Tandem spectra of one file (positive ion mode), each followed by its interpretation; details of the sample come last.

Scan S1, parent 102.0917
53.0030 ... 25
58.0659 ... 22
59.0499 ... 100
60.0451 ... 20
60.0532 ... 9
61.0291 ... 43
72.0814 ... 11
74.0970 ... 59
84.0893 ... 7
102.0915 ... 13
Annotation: Tentative composition C5H12NO+. Estimated probability 0.90. Retention time: 5.1 min.
Annotated peaks: m/z 102.0915 precursor | m/z 74.0970 C4H12N+ (loss of CO) | m/z 72.0814 C4H10N+ (loss of CH2O) | m/z 60.0451 C2H6NO+ (loss of C3H6) | m/z 59.0499 C3H7O+ (loss of C2H5N) | m/z 58.0659 C3H8N+ (loss of C2H4O)

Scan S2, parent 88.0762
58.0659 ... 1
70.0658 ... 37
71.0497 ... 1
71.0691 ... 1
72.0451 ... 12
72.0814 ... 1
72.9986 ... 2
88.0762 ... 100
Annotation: Ion C4H10NO+, likely [M+H]+ of C4H9NO; structure open. Estimated probability 0.83. Retention time: 5.1 min.
Annotated peaks: m/z 88.0762 precursor | m/z 72.0451 C3H6NO+ (loss of CH4) | m/z 70.0658 C4H8N+ (loss of H2O)

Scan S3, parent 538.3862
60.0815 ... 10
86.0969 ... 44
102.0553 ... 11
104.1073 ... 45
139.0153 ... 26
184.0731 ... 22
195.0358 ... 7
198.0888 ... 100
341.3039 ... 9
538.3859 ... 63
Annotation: Ion C27H57NO7P+, likely [M+H]+ of C27H56NO7P; structure open. Class: Glycerophospholipids. Estimated probability 0.86. Retention time: 5.1 min.
Annotated peaks: m/z 538.3859 precursor | m/z 198.0888 C6H17NO4P+ | m/z 184.0731 C5H15NO4P+ | m/z 139.0153 C3H8O4P+ | m/z 104.1073 C5H14NO+ | m/z 102.0553 C4H8NO2+ | m/z 86.0969 C5H12N+ | m/z 60.0815 C3H10N+
Ranked candidates: 12% CCCCCCCCCCCCCCCCOCC(COP(=O)(OC)OCC[N+](C)(C)C)OC(C)=O as [M]+ | 5% CCCCCCCCCCCCCCCCCC(=O)OCC(O)COP(=O)([O-])OCCC[N+](C)(C)C as [M+H]+ | 3% CCCCCCCCCCCCCCCCCC(=O)OCC(COP(=O)(O)OCC[N+](C)(C)C)OC as [M+H]+ | 80% other

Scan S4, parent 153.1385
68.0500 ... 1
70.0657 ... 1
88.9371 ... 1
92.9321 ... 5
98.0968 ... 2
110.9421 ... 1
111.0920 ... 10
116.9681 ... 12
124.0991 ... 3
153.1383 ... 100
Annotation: Composition C9H17N2+; not identified further. Retention time: 5.1 min.

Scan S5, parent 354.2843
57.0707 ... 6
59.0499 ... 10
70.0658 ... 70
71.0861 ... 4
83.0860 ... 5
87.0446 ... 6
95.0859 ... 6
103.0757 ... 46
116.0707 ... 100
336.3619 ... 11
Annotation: Tentative composition C17H40NO6+. Class: Organooxygen compounds. Estimated probability 0.85. Retention time: 5.2 min.
Annotated peaks: m/z 103.0757 C5H11O2+ | m/z 95.0859 C7H11+ | m/z 87.0446 C4H7O2+ | m/z 83.0860 C6H11+ | m/z 71.0861 C5H11+ | m/z 59.0499 C3H7O+ | m/z 57.0707 C4H9+

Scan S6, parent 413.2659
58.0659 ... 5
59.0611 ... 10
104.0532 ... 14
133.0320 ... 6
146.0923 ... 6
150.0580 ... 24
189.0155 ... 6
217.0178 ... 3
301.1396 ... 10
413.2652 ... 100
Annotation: Composition C24H38NaO4+; not identified further. A better scan would help confirm this. Retention time: 5.2 min.

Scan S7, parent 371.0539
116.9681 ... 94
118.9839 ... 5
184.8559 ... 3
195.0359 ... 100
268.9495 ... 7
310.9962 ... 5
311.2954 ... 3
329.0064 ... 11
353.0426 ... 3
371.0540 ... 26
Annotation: Reads as metal adduct ion. Estimated probability 0.78. Retention time: 5.2 min.

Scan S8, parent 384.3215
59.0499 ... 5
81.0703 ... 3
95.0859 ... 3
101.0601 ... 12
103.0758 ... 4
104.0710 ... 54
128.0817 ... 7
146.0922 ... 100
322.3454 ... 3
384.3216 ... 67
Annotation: Ion C21H42N3O3+, likely [M+H]+ of C21H41N3O3; structure open. Class: Carboxylic acids and derivatives. Estimated probability 0.90. Retention time: 5.2 min.
Annotated peaks: m/z 384.3216 precursor | m/z 146.0922 C5H12N3O2+ | m/z 128.0817 C5H10N3O+ | m/z 104.0710 C4H10NO2+ | m/z 101.0601 C5H9O2+ | m/z 59.0499 C3H7O+
Ranked candidates for C21H41N3O3 [M+H]+: 15% CCCCCCCCCCCCCCCC(=O)NC(=N)N(C)CC(=O)OC (in silico) | 85% other

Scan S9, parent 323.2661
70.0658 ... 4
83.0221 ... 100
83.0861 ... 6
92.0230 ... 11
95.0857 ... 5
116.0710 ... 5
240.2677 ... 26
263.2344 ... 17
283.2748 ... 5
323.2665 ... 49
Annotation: By mass alone: 116.0710 C5H10NO2+, 95.0857 C7H11+, 83.0861 C6H11+. No confident formula. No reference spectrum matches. Retention time: 5.2 min.

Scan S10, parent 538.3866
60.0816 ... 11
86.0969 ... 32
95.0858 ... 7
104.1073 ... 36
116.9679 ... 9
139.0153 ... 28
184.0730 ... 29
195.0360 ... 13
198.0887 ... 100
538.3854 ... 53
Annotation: Ion C27H57NO7P+, likely [M+H]+ of C27H56NO7P; structure open. Class: Glycerophospholipids. Estimated probability 0.85. Retention time: 5.3 min.
Annotated peaks: m/z 538.3854 precursor | m/z 198.0887 C6H17NO4P+ | m/z 184.0730 C5H15NO4P+ | m/z 139.0153 C3H8O4P+ | m/z 104.1073 C5H14NO+ | m/z 95.0858 C7H11+ | m/z 86.0969 C5H12N+ | m/z 60.0816 C3H10N+
Ranked candidates: 12% CCCCCCCCCCCCCCCCOCC(COP(=O)(OC)OCC[N+](C)(C)C)OC(C)=O as [M]+ | 5% CCCCCCCCCCCCCCCCCC(=O)OCC(O)COP(=O)([O-])OCCC[N+](C)(C)C as [M+H]+ | 3% CCCCCCCCCCCCCCCCCC(=O)OCC(COP(=O)(O)OCC[N+](C)(C)C)OC as [M+H]+ | 80% other

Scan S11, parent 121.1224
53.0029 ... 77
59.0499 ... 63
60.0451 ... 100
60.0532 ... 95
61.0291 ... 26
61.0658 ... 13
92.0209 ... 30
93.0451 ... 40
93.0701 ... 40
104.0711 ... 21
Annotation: No confident formula. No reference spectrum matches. Retention time: 5.3 min.

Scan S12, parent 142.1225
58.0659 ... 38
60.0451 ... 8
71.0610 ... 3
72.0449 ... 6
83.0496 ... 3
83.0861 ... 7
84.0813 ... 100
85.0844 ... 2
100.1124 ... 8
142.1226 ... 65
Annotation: Ion C8H16NO+, likely [M+H]+ of C8H15NO; structure open. Estimated probability 0.72. Retention time: 5.3 min.
Annotated peaks: m/z 142.1226 precursor | m/z 100.1124 C6H14N+ (loss of C2H2O) | m/z 84.0813 C5H10N+ (loss of C3H6O) | m/z 83.0861 C6H11+ (loss of C2H5NO) | m/z 72.0449 C3H6NO+ (loss of C5H10) | m/z 60.0451 C2H6NO+ (loss of C6H10) | m/z 58.0659 C3H8N+ (loss of C5H8O)

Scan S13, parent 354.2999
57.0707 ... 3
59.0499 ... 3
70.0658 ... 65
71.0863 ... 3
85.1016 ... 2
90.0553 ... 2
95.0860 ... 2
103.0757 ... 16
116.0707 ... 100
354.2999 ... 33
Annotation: [M+H]+ of C21H39NO3; probably N-Palmitoyl proline, CCCCCCCCCCCCCCCC(=O)N1CCCC1C(=O)O or a near isomer. Class: Carboxylic acids and derivatives. Estimated probability 0.80. Retention time: 5.3 min.
Annotated peaks: m/z 354.2999 precursor | m/z 116.0707 C5H10NO2+ | m/z 103.0757 C5H11O2+ | m/z 70.0658 C4H8N+
Ranked candidates for C21H39NO3 [M+H]+: 80% N-Palmitoyl proline, CCCCCCCCCCCCCCCC(=O)N1CCCC1C(=O)O | 20% other

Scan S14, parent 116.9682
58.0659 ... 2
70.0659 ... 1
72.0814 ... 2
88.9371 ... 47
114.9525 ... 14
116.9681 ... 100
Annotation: Reads as inorganic or metal-containing ion. Estimated probability 0.80. Retention time: 5.3 min.

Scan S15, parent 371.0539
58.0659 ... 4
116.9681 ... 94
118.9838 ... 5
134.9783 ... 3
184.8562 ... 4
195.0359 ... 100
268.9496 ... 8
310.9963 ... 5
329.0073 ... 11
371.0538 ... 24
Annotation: Reads as metal adduct ion. Estimated probability 0.78. Retention time: 5.3 min.

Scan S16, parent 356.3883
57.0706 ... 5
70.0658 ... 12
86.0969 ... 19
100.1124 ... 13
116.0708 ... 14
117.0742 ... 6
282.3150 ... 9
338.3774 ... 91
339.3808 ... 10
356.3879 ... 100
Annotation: Ion C23H50NO+, likely [M+H]+ of C23H49NO; structure open. Retention time: 5.4 min.

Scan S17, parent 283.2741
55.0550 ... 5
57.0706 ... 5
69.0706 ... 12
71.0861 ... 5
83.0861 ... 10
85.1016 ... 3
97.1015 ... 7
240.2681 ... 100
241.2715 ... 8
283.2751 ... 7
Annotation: Ion C17H35N2O+, likely [M+H]+ of C17H34N2O; structure open. Retention time: 5.4 min.

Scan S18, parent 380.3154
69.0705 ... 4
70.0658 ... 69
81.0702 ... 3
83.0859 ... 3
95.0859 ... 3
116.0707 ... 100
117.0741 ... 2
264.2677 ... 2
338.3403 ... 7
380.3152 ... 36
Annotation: A weak lead: FA 18:2 amide of valine, C23H41NO3, [M+H]+. Estimated probability 0.59. Retention time: 5.4 min.
Annotated peaks: m/z 380.3152 precursor | m/z 116.0707 C5H10NO2+ | m/z 70.0658 C4H8N+

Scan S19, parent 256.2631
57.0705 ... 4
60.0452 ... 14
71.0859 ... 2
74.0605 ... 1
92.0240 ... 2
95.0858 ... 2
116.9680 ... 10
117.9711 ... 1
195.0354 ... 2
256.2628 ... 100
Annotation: Tentative composition C16H34NO+. Estimated probability 0.50. Retention time: 5.4 min.
Annotated peaks: m/z 256.2628 precursor | m/z 95.0858 C7H11+ (loss of C9H23NO) | m/z 74.0605 C3H8NO+ (loss of C13H26) | m/z 71.0859 C5H11+ (loss of C11H23NO) | m/z 60.0452 C2H6NO+ (loss of C14H28) | m/z 57.0705 C4H9+ (loss of C12H25NO)
Ranked candidates for C16H33NO [M+H]+: 33% N-tetradecylacetamide, CCCCCCCCCCCCCCNC(C)=O | 67% other

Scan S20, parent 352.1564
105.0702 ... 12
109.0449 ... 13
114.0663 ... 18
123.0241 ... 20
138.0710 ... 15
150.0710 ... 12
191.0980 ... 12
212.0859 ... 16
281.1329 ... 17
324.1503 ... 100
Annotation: By mass alone: 114.0663 C4H8N3O+, 105.0702 C8H9+. No confident formula. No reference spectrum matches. Retention time: 5.4 min.

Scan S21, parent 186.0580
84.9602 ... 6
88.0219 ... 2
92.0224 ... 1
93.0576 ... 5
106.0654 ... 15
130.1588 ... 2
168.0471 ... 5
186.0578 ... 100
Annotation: Tentative composition C8H12NO2S+. Estimated probability 0.62. Retention time: 5.4 min.
Annotated peaks: m/z 186.0578 precursor | m/z 106.0654 C7H8N+ (loss of CH4O2S) | m/z 93.0576 C6H7N+• | m/z 88.0219 C3H6NS+ (loss of C5H6O2)

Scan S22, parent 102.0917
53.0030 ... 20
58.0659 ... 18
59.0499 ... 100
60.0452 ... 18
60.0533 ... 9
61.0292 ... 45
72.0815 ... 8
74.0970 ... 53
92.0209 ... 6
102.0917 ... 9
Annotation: Tentative composition C5H12NO+. Estimated probability 0.90. Retention time: 5.4 min.
Annotated peaks: m/z 102.0917 precursor | m/z 74.0970 C4H12N+ (loss of CO) | m/z 72.0815 C4H10N+ (loss of CH2O) | m/z 60.0452 C2H6NO+ (loss of C3H6) | m/z 59.0499 C3H7O+ (loss of C2H5N) | m/z 58.0659 C3H8N+ (loss of C2H4O)

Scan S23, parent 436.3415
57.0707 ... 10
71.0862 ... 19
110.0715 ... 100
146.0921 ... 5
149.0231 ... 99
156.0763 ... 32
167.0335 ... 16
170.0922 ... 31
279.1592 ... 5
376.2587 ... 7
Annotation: Composition C26H46NO4+; not identified further. A better scan would help confirm this. Retention time: 5.4 min.

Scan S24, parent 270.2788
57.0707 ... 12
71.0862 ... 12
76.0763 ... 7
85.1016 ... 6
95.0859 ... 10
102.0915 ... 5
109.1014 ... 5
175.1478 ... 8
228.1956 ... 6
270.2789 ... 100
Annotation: Ion C17H36NO+, likely [M+H]+ of C17H35NO; structure open. Estimated probability 0.71. Retention time: 5.4 min.
Annotated peaks: m/z 270.2789 precursor | m/z 109.1014 C8H13+ (loss of C9H23NO) | m/z 102.0915 C5H12NO+ (loss of C12H24) | m/z 95.0859 C7H11+ (loss of C10H25NO) | m/z 85.1016 C6H13+ (loss of C11H23NO) | m/z 76.0763 C3H10NO+ (loss of C14H26) | m/z 71.0862 C5H11+ (loss of C12H25NO) | m/z 57.0707 C4H9+

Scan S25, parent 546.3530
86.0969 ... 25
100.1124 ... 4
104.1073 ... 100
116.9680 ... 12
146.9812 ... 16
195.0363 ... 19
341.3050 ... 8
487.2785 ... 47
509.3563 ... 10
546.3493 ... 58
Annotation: By mass alone: 104.1073 C5H14NO+, 86.0969 C5H12N+. Often a marker: 104.1073 (choline); isomers are possible. No confident formula. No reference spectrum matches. Retention time: 5.5 min.

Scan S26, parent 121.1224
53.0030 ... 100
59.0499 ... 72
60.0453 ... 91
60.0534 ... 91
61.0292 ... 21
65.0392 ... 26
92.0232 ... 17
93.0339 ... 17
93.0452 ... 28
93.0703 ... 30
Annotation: No confident formula. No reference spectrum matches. Retention time: 5.5 min.

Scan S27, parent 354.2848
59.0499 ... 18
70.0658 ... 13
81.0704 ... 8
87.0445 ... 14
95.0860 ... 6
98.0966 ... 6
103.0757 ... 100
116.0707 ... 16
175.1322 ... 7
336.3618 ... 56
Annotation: Ion C17H40NO6+, likely [M+NH4]+ of C17H36O6; structure open. Class: Organooxygen compounds. Estimated probability 0.85. Retention time: 5.5 min.
Annotated peaks: m/z 103.0757 C5H11O2+ | m/z 95.0860 C7H11+ | m/z 87.0445 C4H7O2+ | m/z 81.0704 C6H9+ | m/z 59.0499 C3H7O+
Ranked candidates for C17H36O6 [M+NH4]+: 48% CCCCOCCOCCOCOCCOCCOCCCC | 5% CC(C)COCCOCCOCOCCOCCOCC(C)C | 47% other

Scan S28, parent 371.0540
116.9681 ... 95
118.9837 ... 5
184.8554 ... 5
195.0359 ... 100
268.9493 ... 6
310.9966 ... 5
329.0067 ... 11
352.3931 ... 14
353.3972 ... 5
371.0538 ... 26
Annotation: Reads as metal adduct ion. Estimated probability 0.78. Retention time: 5.5 min.

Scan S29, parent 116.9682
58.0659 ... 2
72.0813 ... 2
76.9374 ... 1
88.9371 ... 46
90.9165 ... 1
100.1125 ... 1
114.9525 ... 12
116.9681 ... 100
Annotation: Reads as inorganic or metal-containing ion. Estimated probability 0.80. Retention time: 5.5 min.

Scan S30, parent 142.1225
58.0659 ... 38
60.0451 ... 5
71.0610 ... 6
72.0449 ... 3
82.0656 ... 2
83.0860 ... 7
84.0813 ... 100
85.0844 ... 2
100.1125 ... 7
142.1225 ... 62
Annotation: Ion C8H16NO+, likely [M+H]+ of C8H15NO; structure open. Estimated probability 0.72. Retention time: 5.5 min.
Annotated peaks: m/z 142.1225 precursor | m/z 100.1125 C6H14N+ (loss of C2H2O) | m/z 84.0813 C5H10N+ (loss of C3H6O) | m/z 83.0860 C6H11+ (loss of C2H5NO) | m/z 60.0451 C2H6NO+ (loss of C6H10) | m/z 58.0659 C3H8N+ (loss of C5H8O)

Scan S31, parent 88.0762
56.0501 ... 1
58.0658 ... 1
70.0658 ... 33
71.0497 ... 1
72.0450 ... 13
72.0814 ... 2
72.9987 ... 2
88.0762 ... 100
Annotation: Ion C4H10NO+, likely [M+H]+ of C4H9NO; structure open. Estimated probability 0.83. Retention time: 5.5 min.
Annotated peaks: m/z 88.0762 precursor | m/z 72.0450 C3H6NO+ (loss of CH4) | m/z 70.0658 C4H8N+ (loss of H2O)

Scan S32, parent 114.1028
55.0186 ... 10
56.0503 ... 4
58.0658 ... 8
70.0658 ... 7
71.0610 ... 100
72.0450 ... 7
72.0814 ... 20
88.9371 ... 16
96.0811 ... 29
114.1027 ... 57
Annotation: Ion C5H12N3+, likely [M+H]+ of C5H11N3; structure open. Estimated probability 0.73. Retention time: 5.5 min.
Annotated peaks: m/z 114.1027 precursor | m/z 72.0814 C4H10N+ (loss of CH2N2) | m/z 71.0610 C3H7N2+ (loss of C2H5N) | m/z 70.0658 C4H8N+ (loss of CH4N2) | m/z 58.0658 C3H8N+ (loss of C2H4N2) | m/z 56.0503 C3H6N+ (loss of C2H6N2)

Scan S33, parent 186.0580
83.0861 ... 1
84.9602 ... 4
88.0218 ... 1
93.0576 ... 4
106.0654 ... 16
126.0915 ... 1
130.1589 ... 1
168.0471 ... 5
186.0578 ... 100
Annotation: Tentative composition C8H12NO2S+. Estimated probability 0.62. Retention time: 5.5 min.
Annotated peaks: m/z 186.0578 precursor | m/z 126.0915 C7H12NO+ (loss of COS) | m/z 106.0654 C7H8N+ (loss of CH4O2S) | m/z 93.0576 C6H7N+• | m/z 88.0218 C3H6NS+ (loss of C5H6O2)

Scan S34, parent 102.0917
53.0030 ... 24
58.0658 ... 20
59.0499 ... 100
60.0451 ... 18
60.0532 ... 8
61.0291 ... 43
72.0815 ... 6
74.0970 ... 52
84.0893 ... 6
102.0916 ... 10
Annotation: Tentative composition C5H12NO+. Estimated probability 0.90. Retention time: 5.5 min.
Annotated peaks: m/z 102.0916 precursor | m/z 74.0970 C4H12N+ (loss of CO) | m/z 72.0815 C4H10N+ (loss of CH2O) | m/z 60.0451 C2H6NO+ (loss of C3H6) | m/z 59.0499 C3H7O+ (loss of C2H5N) | m/z 58.0658 C3H8N+ (loss of C2H4O)

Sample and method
Source: Homo sapiens
Instrument: Q-Exactive MS
Study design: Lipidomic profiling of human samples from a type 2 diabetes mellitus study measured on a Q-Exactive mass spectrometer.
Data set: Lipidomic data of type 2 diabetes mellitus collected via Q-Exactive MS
